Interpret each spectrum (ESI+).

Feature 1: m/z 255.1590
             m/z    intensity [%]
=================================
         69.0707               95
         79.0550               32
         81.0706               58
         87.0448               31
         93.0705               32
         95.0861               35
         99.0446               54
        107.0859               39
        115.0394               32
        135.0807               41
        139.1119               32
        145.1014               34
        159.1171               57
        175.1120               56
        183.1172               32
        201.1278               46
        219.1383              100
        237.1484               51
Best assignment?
Mass differences fit H2O to 237.1484, 2 H2O to 219.1383, 3 H2O to 201.1278. By mass alone: 99.0446 C5H7O2+, 81.0706 C6H9+, 69.0707 C5H9+. tR 9.7 min.

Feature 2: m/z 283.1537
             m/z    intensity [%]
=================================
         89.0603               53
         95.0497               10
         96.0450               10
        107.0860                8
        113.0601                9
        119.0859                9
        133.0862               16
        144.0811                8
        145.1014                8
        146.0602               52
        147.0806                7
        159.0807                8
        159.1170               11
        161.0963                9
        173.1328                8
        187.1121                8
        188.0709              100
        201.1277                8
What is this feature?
C15H23O5+; most likely C15H22O5 as [M+H]+. No structure assigned. Much of the strong signal is not assigned to this ion. tR 9.7 min.

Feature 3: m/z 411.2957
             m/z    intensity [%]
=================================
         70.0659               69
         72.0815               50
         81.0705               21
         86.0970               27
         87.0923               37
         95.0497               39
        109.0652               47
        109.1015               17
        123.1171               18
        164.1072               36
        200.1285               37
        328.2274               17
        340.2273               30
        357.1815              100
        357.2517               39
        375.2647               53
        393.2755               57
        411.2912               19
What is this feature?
By mass alone: 95.0497 C6H7O+, 72.0815 C4H10N+, 70.0659 C4H8N+. tR 9.7 min.

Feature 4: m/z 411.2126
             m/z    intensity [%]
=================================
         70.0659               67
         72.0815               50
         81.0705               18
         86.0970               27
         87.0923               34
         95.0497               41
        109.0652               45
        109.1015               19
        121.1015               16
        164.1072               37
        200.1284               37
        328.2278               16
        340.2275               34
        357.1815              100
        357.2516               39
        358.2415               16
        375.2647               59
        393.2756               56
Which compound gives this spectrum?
Mass differences fit 3 H2O to 357.1815. C20H31N2O7+; most likely C20H30N2O7 as [M+H]+. No structure assigned. A better scan would help confirm this. (p = 0.84). tR 9.7 min.

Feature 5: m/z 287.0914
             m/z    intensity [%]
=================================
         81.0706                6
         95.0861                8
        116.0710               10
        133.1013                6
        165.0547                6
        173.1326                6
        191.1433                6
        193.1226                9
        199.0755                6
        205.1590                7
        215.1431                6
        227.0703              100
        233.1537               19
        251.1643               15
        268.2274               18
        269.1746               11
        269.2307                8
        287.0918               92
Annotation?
Mass differences fit C2H4O2 to 227.0703. Fragment formulas: 227.0703 C14H11O3+, 199.0755 C13H11O2+, 81.0706 C6H9+. Best ion formula, uncertain: C16H15O5+. (p = 0.63). tR 9.7 min.

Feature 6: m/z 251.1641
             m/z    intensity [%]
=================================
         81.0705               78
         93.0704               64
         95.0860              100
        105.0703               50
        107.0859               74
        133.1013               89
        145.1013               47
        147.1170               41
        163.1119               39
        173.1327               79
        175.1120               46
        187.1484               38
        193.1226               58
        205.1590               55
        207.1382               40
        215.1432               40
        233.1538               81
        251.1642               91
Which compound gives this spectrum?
Mass differences fit H2O to 233.1538, 2 H2O to 215.1432, CH2O2 to 205.1590, CH2O2 + H2O to 187.1484. C15H23O3+; most likely C15H22O3 as [M+H]+. No structure assigned. (p = 0.85). tR 9.7 min.

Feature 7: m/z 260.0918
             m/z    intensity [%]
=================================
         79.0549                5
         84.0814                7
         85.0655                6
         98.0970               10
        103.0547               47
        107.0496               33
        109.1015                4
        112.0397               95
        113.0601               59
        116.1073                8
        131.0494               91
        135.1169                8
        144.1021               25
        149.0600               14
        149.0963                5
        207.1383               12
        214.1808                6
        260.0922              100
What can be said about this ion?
Mass differences fit C5H7NO3 to 131.0494. Composition C14H14NO4+; not identified further. A better scan would help confirm this. (p = 0.92). tR 9.7 min.

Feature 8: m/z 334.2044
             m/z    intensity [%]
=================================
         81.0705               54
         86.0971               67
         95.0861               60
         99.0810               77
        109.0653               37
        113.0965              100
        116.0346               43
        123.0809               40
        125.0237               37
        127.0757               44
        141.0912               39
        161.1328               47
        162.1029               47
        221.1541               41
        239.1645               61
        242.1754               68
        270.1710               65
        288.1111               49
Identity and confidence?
Fragment formulas: 242.1754 C13H24NO3+, 113.0965 C7H13O+, 99.0810 C6H11O+, 86.0971 C5H12N+. Best ion formula, uncertain: C19H28NO4+. (p = 0.74). tR 9.7 min.

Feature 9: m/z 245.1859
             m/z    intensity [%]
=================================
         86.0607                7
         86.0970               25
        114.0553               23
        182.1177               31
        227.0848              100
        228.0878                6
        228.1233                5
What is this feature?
Best ion formula, uncertain: C12H25N2O3+. Much of the strong signal is not assigned to this ion. tR 9.7 min.

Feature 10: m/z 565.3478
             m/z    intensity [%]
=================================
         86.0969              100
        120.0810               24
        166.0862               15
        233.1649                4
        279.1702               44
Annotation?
By mass alone: 120.0810 C8H10N+, 86.0969 C5H12N+. Tentative formulas, best first: C30H49N2O8+, score 0.16. tR 9.7 min.

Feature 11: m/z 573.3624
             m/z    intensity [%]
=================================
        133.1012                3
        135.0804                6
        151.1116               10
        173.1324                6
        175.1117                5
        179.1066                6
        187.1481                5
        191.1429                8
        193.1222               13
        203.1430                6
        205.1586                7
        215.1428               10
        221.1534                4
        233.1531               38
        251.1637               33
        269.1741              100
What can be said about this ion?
Fragment formulas: 215.1428 C15H19O+, 193.1222 C12H17O2+, 191.1429 C13H19O+, 151.1116 C10H15O+. Composition C30H53O10+; not identified further. tR 9.8 min.

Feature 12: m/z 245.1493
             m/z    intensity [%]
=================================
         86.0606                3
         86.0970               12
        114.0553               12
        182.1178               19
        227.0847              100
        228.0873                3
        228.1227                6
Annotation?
Best ion formula, uncertain: C11H21N2O4+. A better scan would help confirm this. Much of the strong signal is not assigned to this ion. tR 9.8 min.

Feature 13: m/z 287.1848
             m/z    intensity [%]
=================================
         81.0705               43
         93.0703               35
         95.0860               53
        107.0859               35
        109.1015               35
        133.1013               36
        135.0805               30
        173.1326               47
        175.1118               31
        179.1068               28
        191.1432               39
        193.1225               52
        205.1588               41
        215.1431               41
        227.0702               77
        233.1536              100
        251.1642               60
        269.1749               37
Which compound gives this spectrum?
Mass differences fit H2O to 269.1749, 2 H2O to 251.1642, 3 H2O to 233.1536. C15H27O5+; most likely C15H26O5 as [M+H]+. No structure assigned. (p = 0.78). tR 9.8 min.

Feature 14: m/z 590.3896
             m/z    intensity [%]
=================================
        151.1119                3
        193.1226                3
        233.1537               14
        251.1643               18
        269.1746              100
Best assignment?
Best ion formula, uncertain: C30H56NO10+. Another ion of the same compound would help confirm this. (p = 0.86). tR 9.8 min.

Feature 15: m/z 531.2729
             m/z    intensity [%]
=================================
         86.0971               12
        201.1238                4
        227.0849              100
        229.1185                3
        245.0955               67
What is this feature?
By mass alone: 86.0971 C5H12N+. Tentative formulas, best first: C25H43N2O8S+, score 0.11. tR 9.8 min.

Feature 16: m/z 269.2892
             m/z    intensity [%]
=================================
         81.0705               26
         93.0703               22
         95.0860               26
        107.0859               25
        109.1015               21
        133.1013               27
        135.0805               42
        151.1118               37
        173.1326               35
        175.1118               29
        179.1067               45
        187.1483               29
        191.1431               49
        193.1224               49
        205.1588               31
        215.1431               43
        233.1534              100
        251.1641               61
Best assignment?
Unassigned. tR 9.8 min.

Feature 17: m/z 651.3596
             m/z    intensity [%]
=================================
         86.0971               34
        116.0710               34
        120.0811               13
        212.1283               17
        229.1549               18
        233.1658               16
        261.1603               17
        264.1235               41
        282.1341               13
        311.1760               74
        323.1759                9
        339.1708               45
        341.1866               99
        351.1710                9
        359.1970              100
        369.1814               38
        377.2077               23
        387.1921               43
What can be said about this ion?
Best ion formula, uncertain: C32H51N4O10+. (p = 0.64). tR 9.8 min.

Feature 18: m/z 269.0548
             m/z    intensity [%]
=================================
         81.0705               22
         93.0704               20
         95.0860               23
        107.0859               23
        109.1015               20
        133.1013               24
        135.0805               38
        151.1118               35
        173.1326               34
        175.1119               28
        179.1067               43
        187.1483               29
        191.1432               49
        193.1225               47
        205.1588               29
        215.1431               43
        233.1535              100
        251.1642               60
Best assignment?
No annotation. tR 9.8 min.

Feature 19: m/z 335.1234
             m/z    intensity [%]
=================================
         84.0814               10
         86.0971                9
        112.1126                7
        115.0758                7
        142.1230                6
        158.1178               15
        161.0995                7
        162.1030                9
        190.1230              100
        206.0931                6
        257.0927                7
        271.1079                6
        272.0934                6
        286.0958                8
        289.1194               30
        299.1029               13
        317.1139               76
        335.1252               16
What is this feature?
Mass differences fit H2O to 317.1139, 2 H2O to 299.1029, CH2O2 to 289.1194. Best ion formula, uncertain: C16H19N2O6+. A better scan would help confirm this. (p = 0.74). tR 9.8 min.

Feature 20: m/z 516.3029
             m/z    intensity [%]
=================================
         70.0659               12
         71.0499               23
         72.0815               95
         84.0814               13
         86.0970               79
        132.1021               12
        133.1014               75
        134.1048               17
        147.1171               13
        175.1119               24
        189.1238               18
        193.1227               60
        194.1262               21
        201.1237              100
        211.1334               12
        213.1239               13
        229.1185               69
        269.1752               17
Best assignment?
Best ion formula, uncertain: C23H42N5O8+. (p = 0.57). tR 9.8 min.

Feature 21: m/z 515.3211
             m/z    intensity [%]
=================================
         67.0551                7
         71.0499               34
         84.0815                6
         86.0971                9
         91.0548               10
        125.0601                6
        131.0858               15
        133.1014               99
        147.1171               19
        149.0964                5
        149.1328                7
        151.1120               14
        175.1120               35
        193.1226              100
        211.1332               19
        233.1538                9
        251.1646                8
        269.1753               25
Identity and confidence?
By mass alone: 147.1171 C11H15+, 133.1014 C10H13+, 71.0499 C4H7O+. Tentative formulas, best first: C27H47O9+, score 0.67. The first would be C27H46O9 as [M+H]+. tR 9.8 min.

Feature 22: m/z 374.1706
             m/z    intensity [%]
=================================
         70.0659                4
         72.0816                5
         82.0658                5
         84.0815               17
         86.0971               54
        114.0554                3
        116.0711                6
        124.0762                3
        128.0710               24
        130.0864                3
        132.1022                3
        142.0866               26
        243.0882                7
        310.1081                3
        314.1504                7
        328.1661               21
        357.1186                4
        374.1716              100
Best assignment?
Mass differences fit CH2O2 to 328.1661, C2H4O2 to 314.1504. Main product ions: 328.1661 C18H22N3O3+, 142.0866 C7H12NO2+, 128.0710 C6H10NO2+, 86.0971 C5H12N+. C19H24N3O5+; most likely C19H23N3O5 as [M+H]+. No structure assigned. (p = 0.82). tR 9.8 min.

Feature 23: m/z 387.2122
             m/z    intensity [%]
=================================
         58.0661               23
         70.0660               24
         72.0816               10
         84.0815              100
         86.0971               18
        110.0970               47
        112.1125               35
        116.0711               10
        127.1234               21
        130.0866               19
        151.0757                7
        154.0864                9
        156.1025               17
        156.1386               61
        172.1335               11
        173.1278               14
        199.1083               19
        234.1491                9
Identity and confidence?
By mass alone: 112.1125 C7H14N+, 110.0970 C7H12N+, 84.0815 C5H10N+. Tentative formulas, best first: C18H31N2O7+, score 0.28. tR 9.8 min.

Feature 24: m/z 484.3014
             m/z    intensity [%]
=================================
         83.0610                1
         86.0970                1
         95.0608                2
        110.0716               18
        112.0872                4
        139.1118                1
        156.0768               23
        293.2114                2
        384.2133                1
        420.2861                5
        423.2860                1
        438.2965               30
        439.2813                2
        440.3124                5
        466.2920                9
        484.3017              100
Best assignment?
Mass differences fit H2O to 466.2920, CO2 to 440.3124, CH2O2 to 438.2965, CH2O2 + H2O to 420.2861. Best ion formula, uncertain: C24H42N3O7+. Another ion of the same compound would help confirm this. (p = 0.68). tR 9.8 min.

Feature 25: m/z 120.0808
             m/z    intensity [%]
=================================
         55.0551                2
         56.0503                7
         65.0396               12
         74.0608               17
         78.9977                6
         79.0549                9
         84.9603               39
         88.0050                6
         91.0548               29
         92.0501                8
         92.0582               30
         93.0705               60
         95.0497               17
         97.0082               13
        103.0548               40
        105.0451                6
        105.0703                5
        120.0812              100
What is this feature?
Mass differences fit NH3 to 103.0548, HCN to 93.0705, C2H4 to 92.0501. Composition C8H10N+; not identified further. A better scan would help confirm this. (p = 0.98). tR 9.8 min.

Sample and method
Sample origin: Mus musculus
Mass spectrometer: Q-Exactive
Preparation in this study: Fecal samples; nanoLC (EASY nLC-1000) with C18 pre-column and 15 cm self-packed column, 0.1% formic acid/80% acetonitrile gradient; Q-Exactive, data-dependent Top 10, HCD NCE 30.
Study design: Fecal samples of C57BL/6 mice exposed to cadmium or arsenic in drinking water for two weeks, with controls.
Sample metadata: time: 2 weeks exposure; strain: C57BL/6; method: nanoLC Q-Exactive positive DDA; material: feces; medium: drinking water
Title: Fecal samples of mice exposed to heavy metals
